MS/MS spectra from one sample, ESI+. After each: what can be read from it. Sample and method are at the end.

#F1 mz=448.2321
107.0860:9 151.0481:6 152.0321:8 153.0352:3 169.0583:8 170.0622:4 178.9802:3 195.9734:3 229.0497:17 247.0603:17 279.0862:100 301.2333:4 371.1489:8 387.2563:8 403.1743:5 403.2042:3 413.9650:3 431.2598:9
Small ions: 107.0860 C8H11+. Candidate ion formulas, none certain: C24H34NO7+ (score 0.41, explains 61%). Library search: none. RT = 746 s

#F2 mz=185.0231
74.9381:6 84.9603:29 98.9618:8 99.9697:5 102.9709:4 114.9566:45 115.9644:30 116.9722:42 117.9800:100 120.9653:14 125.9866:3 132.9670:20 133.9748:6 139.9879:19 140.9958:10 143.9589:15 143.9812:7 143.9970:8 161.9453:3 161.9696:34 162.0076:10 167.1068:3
Likely inorganic or metal-containing ion. Confidence 0.80. RT = 777 s

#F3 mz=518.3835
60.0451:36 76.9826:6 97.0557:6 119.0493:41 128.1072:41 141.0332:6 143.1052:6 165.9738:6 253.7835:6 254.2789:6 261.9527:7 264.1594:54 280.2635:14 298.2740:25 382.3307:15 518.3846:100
Small ions: 128.1072 C7H14NO+, 60.0451 C2H6NO+. No confident formula. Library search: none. RT = 781 s

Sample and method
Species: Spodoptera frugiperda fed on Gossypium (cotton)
Instrument: Q Exactive
Preparation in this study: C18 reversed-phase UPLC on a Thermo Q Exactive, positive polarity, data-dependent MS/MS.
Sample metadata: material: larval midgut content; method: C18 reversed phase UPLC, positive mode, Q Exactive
Dataset: Massive Cotton pos gutcontent faeces
